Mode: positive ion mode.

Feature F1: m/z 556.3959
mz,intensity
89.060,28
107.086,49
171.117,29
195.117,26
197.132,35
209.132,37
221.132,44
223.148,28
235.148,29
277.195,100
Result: Small ions: 171.117 C13H15+, 107.086 C8H11+, 89.060 C4H9O2+. Commonly read as 89.060 (polyethylene glycol unit), though other structures fit. Candidate ion formulas, none certain: C29H54N3O7+ (score 0.13, explains 100%). RT = 6.9 min

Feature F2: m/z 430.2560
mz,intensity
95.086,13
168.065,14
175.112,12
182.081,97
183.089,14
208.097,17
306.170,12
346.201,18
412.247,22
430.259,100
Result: C25H36NO5+; most likely C25H35NO5 as [M+H]+. No structure assigned. (p = 0.86). RT = 6.9 min.
Peak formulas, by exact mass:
430.259 C25H36NO5+ precursor
412.247 C25H34NO4+
346.201 C20H28NO4+
306.170 C17H24NO4+
208.097 C11H14NO3+
183.089 C9H13NO3+•
182.081 C9H12NO3+
175.112 C12H15O+
168.065 C8H10NO3+
95.086 C7H11+

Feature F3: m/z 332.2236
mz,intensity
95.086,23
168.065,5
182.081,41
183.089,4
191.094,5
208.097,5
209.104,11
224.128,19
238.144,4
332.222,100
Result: Ion formula probably C20H30NO3+. (p = 0.69). RT = 6.9 min.
Peak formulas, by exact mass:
332.222 C20H30NO3+ precursor
238.144 C13H20NO3+
224.128 C12H18NO3+
209.104 C11H15NO3+•
208.097 C11H14NO3+
191.094 C11H13NO2+•
182.081 C9H12NO3+
168.065 C8H10NO3+
95.086 C7H11+

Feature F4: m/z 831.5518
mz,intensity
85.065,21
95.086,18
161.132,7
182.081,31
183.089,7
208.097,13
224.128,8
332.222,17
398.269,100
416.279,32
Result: Ion formula probably C50H75N2O8+. (p = 0.88). RT = 6.9 min.
Peak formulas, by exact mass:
416.279 C25H38NO4+
398.269 C25H36NO3+
332.222 C20H30NO3+
224.128 C12H18NO3+
208.097 C11H14NO3+
182.081 C9H12NO3+
161.132 C12H17+
95.086 C7H11+
85.065 C5H9O+

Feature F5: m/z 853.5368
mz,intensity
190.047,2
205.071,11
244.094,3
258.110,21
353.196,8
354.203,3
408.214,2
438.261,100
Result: [2M+Na]+ of C25H37NO4; best candidate, uncertain: Piericidin-A1-CD, CC=C(C)C(O)C(C)C=C(C)C=CCC(C)=CCc1[nH]c(OC)c(OC)c(=O)c1C. Class: Prenol lipids. Another ion of the same compound would help confirm this. (p = 0.65). RT = 6.9 min.
Peak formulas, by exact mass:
438.261 C25H37NNaO4+
258.110 C13H17NNaO3+
205.071 C8H13O6+

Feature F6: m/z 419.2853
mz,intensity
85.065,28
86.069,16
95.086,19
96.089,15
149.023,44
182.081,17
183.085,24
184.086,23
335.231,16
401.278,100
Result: Small ions: 95.086 C7H11+, 85.065 C5H9O+. RT = 7.0 min

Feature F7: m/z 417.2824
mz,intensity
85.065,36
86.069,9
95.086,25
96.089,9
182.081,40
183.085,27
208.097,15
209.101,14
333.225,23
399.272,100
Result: Ion formula probably C25H38NO4+. The selected precursor is its M+1 isotope peak. RT = 7.0 min

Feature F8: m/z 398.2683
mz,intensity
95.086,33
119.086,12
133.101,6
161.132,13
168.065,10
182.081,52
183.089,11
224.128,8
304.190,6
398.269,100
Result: [M+H-H2O]+ of C25H37NO4; probably Piericidin-A1-CD, CC=C(C)C(O)C(C)C=C(C)C=CCC(C)=CCc1[nH]c(OC)c(OC)c(=O)c1C or a near isomer. (p = 0.78). RT = 7.0 min.
Peak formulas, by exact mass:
398.269 C25H36NO3+ precursor
304.190 C18H26NO3+
224.128 C12H18NO3+
183.089 C9H13NO3+•
182.081 C9H12NO3+
168.065 C8H10NO3+
161.132 C12H17+
133.101 C10H13+
119.086 C9H11+
95.086 C7H11+
Possible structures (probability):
0.17 Piericidin-A1-CD, CC=C(C)C(O)C(C)C=C(C)C=CCC(C)=CCc1[nH]c(OC)c(OC)c(=O)c1C as [M+H-H2O]+
0.08 CC=C(C)C(O)C(C)C=CC(C)=CCC(C)=CCc1[nH]c(OC)c(OC)c(=O)c1C as [M+H-H2O]+
0.07 COc1[nH]c(CC=C(C)CC=CC(C)=CC(C)C=C(C)C(C)O)c(C)c(=O)c1OC as [M+H-H2O]+
0.06 COc1[nH]c(CC=C(C)CC=CC(C)=CC(C)C=CC(C)OC)c(C)c(=O)c1OC as [M+H-H2O]+
0.03 CC=C(C)C=C(C)C=C(C)C=CCC(C)=CCc1[nH]c(OC)c(OC)c(=O)c1C as [M+H]+ (in silico)
0.59 not listed

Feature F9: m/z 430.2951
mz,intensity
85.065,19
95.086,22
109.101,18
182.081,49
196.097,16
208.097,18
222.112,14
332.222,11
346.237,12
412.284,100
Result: Tentatively CC=C(C)C(O)C(C)C=C(C=CCC(C)=CCc1[nH]c(OC)c(OC)c(=O)c1C)CC or a related isomer (C26H39NO4, [M+H]+). (p = 0.51). RT = 7.0 min.
Peak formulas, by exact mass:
412.284 C26H38NO3+
346.237 C21H32NO3+
332.222 C20H30NO3+
222.112 C12H16NO3+
208.097 C11H14NO3+
196.097 C10H14NO3+
182.081 C9H12NO3+
109.101 C8H13+
95.086 C7H11+
85.065 C5H9O+
Possible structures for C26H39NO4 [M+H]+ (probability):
0.14 Piericidin A5, CCC=C(C)C(O)C(C)C=C(C)C=CCC(C)=CCc1[nH]c(OC)c(OC)c(=O)c1C
0.06 CC=C(C)C(O)C(C)C=C(C=CCC(C)=CCc1[nH]c(OC)c(OC)c(=O)c1C)CC
0.05 Piericidin B, CC=C(C)C(OC)C(C)C=C(C)C=CCC(C)=CCc1nc(OC)c(OC)c(O)c1C
0.05 Piericidin-A2, CC=C(C)C(O)C(C)C=C(C)C=C(C)CC(C)=CCc1nc(OC)c(OC)c(O)c1C
0.70 not listed

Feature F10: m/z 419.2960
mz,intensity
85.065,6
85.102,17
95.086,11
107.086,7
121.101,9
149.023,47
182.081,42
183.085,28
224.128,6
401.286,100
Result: Losses from the precursor: H2O to 401.286. Small ions: 121.101 C9H13+, 107.086 C8H11+, 95.086 C7H11+, 85.102 C6H13+, 85.065 C5H9O+. RT = 7.0 min

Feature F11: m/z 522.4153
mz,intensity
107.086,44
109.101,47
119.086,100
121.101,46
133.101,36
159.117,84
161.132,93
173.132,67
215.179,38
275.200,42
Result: Ion formula probably C31H56NO5+. (p = 0.83). RT = 7.0 min.
Peak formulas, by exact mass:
275.200 C18H27O2+
215.179 C16H23+
173.132 C13H17+
161.132 C12H17+
159.117 C12H15+
133.101 C10H13+
121.101 C9H13+
119.086 C9H11+
109.101 C8H13+
107.086 C8H11+

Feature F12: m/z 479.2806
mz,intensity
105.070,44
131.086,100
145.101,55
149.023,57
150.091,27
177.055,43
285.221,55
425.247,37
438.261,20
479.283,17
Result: Losses from the precursor: 3 H2O to 425.247. Small ions: 145.101 C11H13+, 131.086 C10H11+, 105.070 C8H9+. RT = 7.1 min

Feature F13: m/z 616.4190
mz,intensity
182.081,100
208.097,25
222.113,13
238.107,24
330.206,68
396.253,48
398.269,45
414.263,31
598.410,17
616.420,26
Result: Ion formula probably C36H58NO7+. (p = 0.79). RT = 7.1 min.
Peak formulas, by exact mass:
616.420 C36H58NO7+ precursor
598.410 C36H56NO6+
414.263 C25H36NO4+
398.269 C25H36NO3+
396.253 C25H34NO3+
330.206 C20H28NO3+
238.107 C12H16NO4+
222.113 C12H16NO3+
208.097 C11H14NO3+
182.081 C9H12NO3+

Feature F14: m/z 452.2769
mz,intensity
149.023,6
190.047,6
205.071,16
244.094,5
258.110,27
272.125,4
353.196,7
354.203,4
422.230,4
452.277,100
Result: Ion formula probably C26H39NNaO4+. (p = 0.63). RT = 7.1 min.
Peak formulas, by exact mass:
452.277 C26H39NNaO4+ precursor
422.230 C24H33NNaO4+
354.203 C20H29NNaO3+
353.196 C20H28NNaO3+•
272.125 C14H19NNaO3+
258.110 C13H17NNaO3+
244.094 C12H15NNaO3+
205.071 C9H12NNaO3+•
190.047 C8H9NNaO3+
149.023 C8H5O3+
Possible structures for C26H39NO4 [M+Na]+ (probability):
0.37 Piericidin B, CC=C(C)C(OC)C(C)C=C(C)C=CCC(C)=CCc1nc(OC)c(OC)c(O)c1C
0.06 Piericidin A5, CCC=C(C)C(O)C(C)C=C(C)C=CCC(C)=CCc1[nH]c(OC)c(OC)c(=O)c1C
0.06 Piericidin-A2, CC=C(C)C(O)C(C)C=C(C)C=C(C)CC(C)=CCc1nc(OC)c(OC)c(O)c1C
0.03 CC=C(C)C(O)C(C)C=C(C=CCC(C)=CCc1[nH]c(OC)c(OC)c(=O)c1C)CC
0.48 not listed

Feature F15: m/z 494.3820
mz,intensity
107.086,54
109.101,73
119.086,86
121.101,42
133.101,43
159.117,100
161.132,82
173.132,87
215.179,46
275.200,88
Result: C29H52NO5+; most likely C29H48O5 as [M+NH4]+. No structure assigned. (p = 0.85). RT = 7.1 min.
Peak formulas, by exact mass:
275.200 C18H27O2+
215.179 C16H23+
173.132 C13H17+
161.132 C12H17+
159.117 C12H15+
133.101 C10H13+
121.101 C9H13+
119.086 C9H11+
109.101 C8H13+
107.086 C8H11+

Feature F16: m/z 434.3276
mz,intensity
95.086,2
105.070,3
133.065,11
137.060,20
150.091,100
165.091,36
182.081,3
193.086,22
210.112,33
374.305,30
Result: C26H44NO4+; most likely C26H43NO4 as [M+H]+. No structure assigned. (p = 0.99). RT = 7.1 min.
Peak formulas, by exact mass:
374.305 C24H40NO2+
210.112 C11H16NO3+
193.086 C11H13O3+
165.091 C10H13O2+
150.091 C9H12NO+
137.060 C8H9O2+
133.065 C9H9O+
Possible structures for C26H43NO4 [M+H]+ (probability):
0.07 2-(hexadecanoylamino)-3-(4-methoxyphenyl)propanoic acid, CCCCCCCCCCCCCCCC(=O)NC(Cc1ccc(OC)cc1)C(=O)O (in silico)
0.05 CCCCCCCCCCCCCCC(=O)NC(Cc1ccc(OC)cc1)C(=O)OC (in silico)
0.88 not listed

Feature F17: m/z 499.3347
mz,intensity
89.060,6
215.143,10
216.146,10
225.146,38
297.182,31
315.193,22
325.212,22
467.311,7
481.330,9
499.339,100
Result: Losses from the precursor: CH4O to 467.311. Small ions: 89.060 C4H9O2+. Commonly read as 89.060 (polyethylene glycol unit), though other structures fit. RT = 7.1 min

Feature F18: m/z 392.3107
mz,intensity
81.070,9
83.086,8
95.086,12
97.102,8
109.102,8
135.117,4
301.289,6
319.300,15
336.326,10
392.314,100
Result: Small ions: 135.117 C10H15+, 109.102 C8H13+, 97.102 C7H13+, 95.086 C7H11+, 83.086 C6H11+, 81.070 C6H9+. RT = 7.1 min

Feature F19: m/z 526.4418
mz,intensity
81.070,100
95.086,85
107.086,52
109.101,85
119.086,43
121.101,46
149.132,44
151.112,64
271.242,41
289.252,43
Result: Small ions: 149.132 C11H17+, 121.101 C9H13+, 119.086 C9H11+, 109.101 C8H13+, 107.086 C8H11+, 95.086 C7H11+, 81.070 C6H9+. RT = 7.1 min

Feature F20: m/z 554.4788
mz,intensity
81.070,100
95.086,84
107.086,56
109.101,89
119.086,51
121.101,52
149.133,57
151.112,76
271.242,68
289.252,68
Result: Candidate ion formulas, none certain: C33H64NO5+ (score 0.83, explains 100%). If right, neutral C33H60O5, [M+NH4]+. Assuming C33H64NO5+: assigned ions: 289.252 C20H33O+, 271.242 C20H31+, 151.112 C10H15O+, 149.133 C11H17+, 121.101 C9H13+, 119.086 C9H11+, 109.101 C8H13+, 107.086 C8H11+, 95.086 C7H11+, 81.070 C6H9+. RT = 7.1 min

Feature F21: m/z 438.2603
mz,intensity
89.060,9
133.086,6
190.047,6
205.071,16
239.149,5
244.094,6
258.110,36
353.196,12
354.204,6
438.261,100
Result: [M+Na]+ of C25H37NO4; probably Piericidin-A1-CD, CC=C(C)C(O)C(C)C=C(C)C=CCC(C)=CCc1[nH]c(OC)c(OC)c(=O)c1C or a near isomer. (p = 0.73). RT = 7.1 min.
Peak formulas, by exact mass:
438.261 C25H37NNaO4+ precursor
354.204 C20H29NNaO3+
353.196 C20H28NNaO3+•
258.110 C13H17NNaO3+
244.094 C12H15NNaO3+
205.071 C9H12NNaO3+•
190.047 C8H9NNaO3+
Possible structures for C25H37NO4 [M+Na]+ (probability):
0.50 Piericidin-A1-CD, CC=C(C)C(O)C(C)C=C(C)C=CCC(C)=CCc1[nH]c(OC)c(OC)c(=O)c1C
0.09 CC=C(C)C(O)C(C)C=CC(C)=CCC(C)=CCc1[nH]c(OC)c(OC)c(=O)c1C
0.05 CC=CC(OC)C(C)C=C(C)C=CCC(C)=CCc1[nH]c(OC)c(OC)c(=O)c1C
0.36 not listed

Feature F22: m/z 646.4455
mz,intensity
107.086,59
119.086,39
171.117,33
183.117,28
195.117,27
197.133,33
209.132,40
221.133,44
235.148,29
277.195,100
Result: Small ions: 171.117 C13H15+, 119.086 C9H11+, 107.086 C8H11+. Candidate ion formulas, none certain: C34H65NO8P+ (score 0.45, explains 100%); C41H60NO5+ (score 0.10, explains 100%). RT = 7.1 min

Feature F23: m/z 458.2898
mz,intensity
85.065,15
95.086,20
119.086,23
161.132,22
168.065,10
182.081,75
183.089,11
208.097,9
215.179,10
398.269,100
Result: Tentatively CC=C(C)C(O)C(C)C=C(C)C=CCC(C)=CCc1nc(OC)c(OC)c(OC(C)=O)c1C or a related isomer (C27H39NO5, [M+H]+). (p = 0.50). RT = 7.1 min.
Peak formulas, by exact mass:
398.269 C25H36NO3+
215.179 C16H23+
208.097 C11H14NO3+
183.089 C9H13NO3+•
182.081 C9H12NO3+
168.065 C8H10NO3+
161.132 C12H17+
119.086 C9H11+
95.086 C7H11+
85.065 C5H9O+
Possible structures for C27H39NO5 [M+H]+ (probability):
0.12 CC=C(C)C(O)C(C)C=C(C)C=CCC(C)=CCc1nc(OC)c(OC)c(OC(C)=O)c1C
0.88 not listed

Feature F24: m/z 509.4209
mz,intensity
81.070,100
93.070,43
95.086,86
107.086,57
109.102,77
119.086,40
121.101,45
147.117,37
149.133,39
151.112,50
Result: Ion formula probably C31H57O5+. (p = 0.60). RT = 7.1 min.
Peak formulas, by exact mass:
151.112 C10H15O+
149.133 C11H17+
147.117 C11H15+
121.101 C9H13+
119.086 C9H11+
109.102 C8H13+
107.086 C8H11+
95.086 C7H11+
93.070 C7H9+
81.070 C6H9+

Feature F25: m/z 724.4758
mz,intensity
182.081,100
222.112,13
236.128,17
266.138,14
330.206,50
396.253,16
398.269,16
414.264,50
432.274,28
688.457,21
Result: Ion formula probably C41H67NNaO8+. Another ion of the same compound would help confirm this. (p = 0.67). RT = 7.1 min.
Peak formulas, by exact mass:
236.128 C13H18NO3+
222.112 C12H16NO3+
182.081 C9H12NO3+

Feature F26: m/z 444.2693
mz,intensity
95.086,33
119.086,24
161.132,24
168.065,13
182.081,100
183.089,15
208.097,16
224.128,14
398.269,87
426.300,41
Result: Small ions: 161.132 C12H17+, 119.086 C9H11+, 95.086 C7H11+. RT = 7.1 min

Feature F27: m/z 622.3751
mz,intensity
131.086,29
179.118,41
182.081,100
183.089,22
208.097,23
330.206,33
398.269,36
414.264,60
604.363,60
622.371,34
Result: Losses from the precursor: H2O to 604.363. Small ions: 131.086 C10H11+. RT = 7.1 min

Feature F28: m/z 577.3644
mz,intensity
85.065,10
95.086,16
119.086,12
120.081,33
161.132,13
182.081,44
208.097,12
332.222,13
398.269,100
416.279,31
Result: Small ions: 161.132 C12H17+, 120.081 C8H10N+, 119.086 C9H11+, 95.086 C7H11+, 85.065 C5H9O+. Commonly read as 120.081 (phenylalanine immonium), though other structures fit. Candidate ion formulas, none certain: C35H49N2O5+ (score 0.08, explains 100%). RT = 7.2 min

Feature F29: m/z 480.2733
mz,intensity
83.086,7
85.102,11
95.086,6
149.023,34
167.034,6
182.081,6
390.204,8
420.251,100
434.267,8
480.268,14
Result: Losses from the precursor: C2H4O2 to 420.251. Small ions: 95.086 C7H11+, 85.102 C6H13+, 83.086 C6H11+. Candidate ion formulas, none certain: C22H43NO8P+ (score 0.32, explains 100%); C24H38N3O7+ (score 0.09, explains 100%). RT = 7.2 min

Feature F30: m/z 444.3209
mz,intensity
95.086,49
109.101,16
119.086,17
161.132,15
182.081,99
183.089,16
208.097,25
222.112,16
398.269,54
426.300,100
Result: Small ions: 161.132 C12H17+, 119.086 C9H11+, 109.101 C8H13+, 95.086 C7H11+. RT = 7.2 min

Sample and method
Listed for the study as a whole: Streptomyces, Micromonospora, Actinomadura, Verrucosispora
Instrument: Q Exactive
Material: bacterial culture crude extract
Method: Q Exactive, C18, positive mode
Medium: medium A1
Extract: ethyl acetate
Strain: PTE-034
Time: 7 days
Project: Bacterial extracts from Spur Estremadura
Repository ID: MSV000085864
